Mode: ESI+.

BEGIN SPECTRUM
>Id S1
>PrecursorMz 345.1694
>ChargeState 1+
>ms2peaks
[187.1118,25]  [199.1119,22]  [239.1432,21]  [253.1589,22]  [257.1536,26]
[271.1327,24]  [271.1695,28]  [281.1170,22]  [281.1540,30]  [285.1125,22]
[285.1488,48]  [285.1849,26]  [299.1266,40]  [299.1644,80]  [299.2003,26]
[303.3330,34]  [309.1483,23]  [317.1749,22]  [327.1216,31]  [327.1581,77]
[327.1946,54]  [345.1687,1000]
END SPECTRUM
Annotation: Neutral losses: CH2O2 to 299.1644, C2H4O2 to 285.1488, CH2O2 + H2O to 281.1540, C2H2O3 to 271.1695. Retention 571 s.

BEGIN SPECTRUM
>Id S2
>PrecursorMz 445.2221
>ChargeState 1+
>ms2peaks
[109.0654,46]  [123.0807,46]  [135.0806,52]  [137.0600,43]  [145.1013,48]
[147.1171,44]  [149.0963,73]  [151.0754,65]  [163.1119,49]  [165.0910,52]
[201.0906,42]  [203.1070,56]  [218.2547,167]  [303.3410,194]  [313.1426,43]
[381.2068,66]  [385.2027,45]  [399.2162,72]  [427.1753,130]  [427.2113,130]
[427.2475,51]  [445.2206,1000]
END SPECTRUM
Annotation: Neutral losses: C2H4O2 to 385.2027, CH2O2 + H2O to 381.2068. By mass alone: 147.1171 C11H15+, 145.1013 C11H13+, 123.0807 C8H11O+, 109.0654 C7H9O+. Retention 574 s.

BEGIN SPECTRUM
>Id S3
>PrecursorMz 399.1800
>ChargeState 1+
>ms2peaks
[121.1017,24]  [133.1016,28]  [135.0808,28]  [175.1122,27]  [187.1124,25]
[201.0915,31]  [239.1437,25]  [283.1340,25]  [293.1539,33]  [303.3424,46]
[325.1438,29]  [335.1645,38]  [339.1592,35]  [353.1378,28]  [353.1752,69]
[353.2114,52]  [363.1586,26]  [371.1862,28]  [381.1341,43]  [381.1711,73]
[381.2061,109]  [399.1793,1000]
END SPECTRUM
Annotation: Neutral losses: H2O to 381.1711, CH2O2 to 353.1752, C2H4O2 to 339.1592, CH2O2 + H2O to 335.1645. By mass alone: 135.0808 C9H11O+, 133.1016 C10H13+, 121.1017 C9H13+. Retention 571 s.

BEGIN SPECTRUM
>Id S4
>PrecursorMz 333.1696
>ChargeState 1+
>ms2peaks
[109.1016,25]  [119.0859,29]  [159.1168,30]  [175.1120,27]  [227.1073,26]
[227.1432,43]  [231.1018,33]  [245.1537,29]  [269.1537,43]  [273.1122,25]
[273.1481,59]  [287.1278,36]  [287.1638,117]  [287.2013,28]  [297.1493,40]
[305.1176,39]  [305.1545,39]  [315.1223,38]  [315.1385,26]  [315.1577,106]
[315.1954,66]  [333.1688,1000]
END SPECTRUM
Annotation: Neutral losses: 2 H2O to 297.1493, C2H6O to 287.1278, CH2O2 + H2O to 269.1537. By mass alone: 119.0859 C9H11+, 109.1016 C8H13+. Retention 573 s.

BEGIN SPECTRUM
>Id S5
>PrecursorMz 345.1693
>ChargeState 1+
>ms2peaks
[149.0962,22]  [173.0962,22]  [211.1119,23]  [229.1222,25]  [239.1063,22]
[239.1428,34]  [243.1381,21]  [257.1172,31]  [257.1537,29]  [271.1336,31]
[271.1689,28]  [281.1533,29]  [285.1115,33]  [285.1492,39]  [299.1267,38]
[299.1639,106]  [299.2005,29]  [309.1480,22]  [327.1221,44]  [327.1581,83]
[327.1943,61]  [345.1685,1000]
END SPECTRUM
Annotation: Neutral losses: CH2O2 to 299.1639, C2H4O2 to 285.1492, CH2O2 + H2O to 281.1533, C2H2O3 to 271.1689. Retention 578 s.

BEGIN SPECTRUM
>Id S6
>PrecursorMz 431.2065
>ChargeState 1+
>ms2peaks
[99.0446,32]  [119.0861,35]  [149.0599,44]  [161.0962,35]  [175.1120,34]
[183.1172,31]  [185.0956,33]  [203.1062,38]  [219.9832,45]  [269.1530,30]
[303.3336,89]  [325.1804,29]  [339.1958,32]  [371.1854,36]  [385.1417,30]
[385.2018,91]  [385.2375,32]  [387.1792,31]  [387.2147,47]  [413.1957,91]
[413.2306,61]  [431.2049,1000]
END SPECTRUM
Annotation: Neutral losses: CH2O2 to 385.2018. By mass alone: 119.0861 C9H11+, 99.0446 C5H7O2+. Retention 570 s.

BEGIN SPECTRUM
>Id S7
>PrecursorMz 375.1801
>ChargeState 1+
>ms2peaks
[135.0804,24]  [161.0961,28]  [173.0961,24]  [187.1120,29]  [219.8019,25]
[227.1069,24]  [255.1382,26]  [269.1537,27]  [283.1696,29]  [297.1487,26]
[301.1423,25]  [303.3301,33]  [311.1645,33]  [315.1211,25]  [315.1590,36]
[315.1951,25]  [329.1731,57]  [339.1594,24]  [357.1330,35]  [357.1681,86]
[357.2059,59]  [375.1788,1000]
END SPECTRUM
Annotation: Neutral losses: 2 H2O to 339.1594, CH2O2 + H2O to 311.1645. Retention 569 s.

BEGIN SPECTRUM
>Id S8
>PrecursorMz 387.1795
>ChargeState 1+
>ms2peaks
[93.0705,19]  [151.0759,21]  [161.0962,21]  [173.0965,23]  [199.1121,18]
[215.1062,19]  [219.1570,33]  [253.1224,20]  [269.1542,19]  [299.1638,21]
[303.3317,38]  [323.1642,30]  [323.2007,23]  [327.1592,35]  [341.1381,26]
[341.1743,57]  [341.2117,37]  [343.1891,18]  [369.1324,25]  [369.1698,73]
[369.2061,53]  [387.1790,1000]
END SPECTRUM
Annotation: Neutral losses: H2O to 369.1698, C2H6O to 341.1381, C2H4O2 to 327.1592, CH2O2 + H2O to 323.1642. By mass alone: 93.0705 C7H9+. Retention 568 s.

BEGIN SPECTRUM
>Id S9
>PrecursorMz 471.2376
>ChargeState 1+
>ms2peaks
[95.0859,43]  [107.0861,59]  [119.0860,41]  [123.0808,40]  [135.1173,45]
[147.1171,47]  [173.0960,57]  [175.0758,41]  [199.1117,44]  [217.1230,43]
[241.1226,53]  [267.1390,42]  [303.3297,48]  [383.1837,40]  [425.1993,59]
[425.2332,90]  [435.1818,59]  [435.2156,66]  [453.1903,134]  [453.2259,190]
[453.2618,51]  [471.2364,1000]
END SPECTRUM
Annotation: Neutral losses: CH2O2 to 425.2332. By mass alone: 147.1171 C11H15+, 135.1173 C10H15+, 123.0808 C8H11O+, 119.0860 C9H11+, 107.0861 C8H11+, 95.0859 C7H11+. Retention 577 s.

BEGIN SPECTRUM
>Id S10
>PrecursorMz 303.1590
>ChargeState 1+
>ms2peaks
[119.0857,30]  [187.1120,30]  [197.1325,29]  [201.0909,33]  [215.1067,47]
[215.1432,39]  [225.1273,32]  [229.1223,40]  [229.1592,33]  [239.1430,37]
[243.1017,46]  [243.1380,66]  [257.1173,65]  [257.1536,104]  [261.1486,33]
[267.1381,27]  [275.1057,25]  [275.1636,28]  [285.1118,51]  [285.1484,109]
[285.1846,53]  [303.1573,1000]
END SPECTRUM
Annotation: Neutral losses: CH2O2 to 257.1536, C2H6O to 257.1173, C2H4O2 to 243.1380, CH2O2 + H2O to 239.1430. By mass alone: 119.0857 C9H11+. Retention 572 s.

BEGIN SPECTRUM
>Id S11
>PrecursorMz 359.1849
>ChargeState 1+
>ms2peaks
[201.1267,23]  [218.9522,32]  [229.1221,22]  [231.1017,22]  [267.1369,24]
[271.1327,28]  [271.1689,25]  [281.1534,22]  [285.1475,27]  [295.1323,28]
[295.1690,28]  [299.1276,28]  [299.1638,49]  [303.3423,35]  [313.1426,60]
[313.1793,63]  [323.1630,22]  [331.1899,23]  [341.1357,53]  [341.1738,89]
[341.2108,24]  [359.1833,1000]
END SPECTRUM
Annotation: Neutral losses: CH2O2 + H2O to 295.1690. Retention 575 s.

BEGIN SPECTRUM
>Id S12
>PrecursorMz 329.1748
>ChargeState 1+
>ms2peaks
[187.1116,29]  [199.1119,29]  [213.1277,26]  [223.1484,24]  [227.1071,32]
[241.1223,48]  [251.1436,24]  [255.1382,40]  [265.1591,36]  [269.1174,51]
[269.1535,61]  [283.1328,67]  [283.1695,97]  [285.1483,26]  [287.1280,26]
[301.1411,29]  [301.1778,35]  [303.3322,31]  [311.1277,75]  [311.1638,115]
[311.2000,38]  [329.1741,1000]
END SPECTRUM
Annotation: Neutral losses: C3H6 to 287.1280, CH2O2 to 283.1695, CH2O2 + H2O to 265.1591. Retention 570 s.

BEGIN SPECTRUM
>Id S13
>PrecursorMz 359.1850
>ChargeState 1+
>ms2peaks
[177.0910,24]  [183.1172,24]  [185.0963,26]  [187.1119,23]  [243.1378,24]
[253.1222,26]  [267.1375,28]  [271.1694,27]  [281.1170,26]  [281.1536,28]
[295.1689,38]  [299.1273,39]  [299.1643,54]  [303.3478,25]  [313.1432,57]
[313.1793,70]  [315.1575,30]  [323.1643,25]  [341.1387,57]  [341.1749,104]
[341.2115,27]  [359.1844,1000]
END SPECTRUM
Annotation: Neutral losses: H2O to 341.1749, 2 H2O to 323.1643, C2H4O2 to 299.1643. Retention 568 s.

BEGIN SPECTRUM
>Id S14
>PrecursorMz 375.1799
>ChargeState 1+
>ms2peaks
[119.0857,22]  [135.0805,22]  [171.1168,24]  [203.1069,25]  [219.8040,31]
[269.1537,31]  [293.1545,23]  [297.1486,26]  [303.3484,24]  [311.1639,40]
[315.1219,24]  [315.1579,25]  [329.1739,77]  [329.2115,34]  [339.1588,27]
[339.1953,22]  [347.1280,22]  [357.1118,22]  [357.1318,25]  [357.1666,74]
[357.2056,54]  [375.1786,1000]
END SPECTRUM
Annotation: By mass alone: 119.0857 C9H11+. Retention 575 s.

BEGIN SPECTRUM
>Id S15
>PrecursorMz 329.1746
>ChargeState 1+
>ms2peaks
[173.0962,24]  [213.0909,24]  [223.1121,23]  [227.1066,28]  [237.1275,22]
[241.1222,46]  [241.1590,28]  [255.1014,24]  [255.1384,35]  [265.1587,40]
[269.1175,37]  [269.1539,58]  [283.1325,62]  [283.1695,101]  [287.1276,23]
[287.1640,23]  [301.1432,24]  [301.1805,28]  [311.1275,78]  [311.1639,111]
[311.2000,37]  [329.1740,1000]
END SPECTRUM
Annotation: Neutral losses: CO to 301.1805, CH2O2 to 283.1695, C2H4O2 to 269.1539, CH2O2 + H2O to 265.1587. Retention 577 s.

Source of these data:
Acquired on: Orbitrap QExactive HF
Study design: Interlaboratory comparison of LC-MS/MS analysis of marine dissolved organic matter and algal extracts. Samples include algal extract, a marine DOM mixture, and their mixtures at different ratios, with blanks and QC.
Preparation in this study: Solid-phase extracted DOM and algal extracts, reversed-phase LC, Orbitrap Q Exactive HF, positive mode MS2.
Run details: run type: standard; material: Suwannee River NOM reference standard
Project: DOM Interlab-LCMS 2021 - lab15
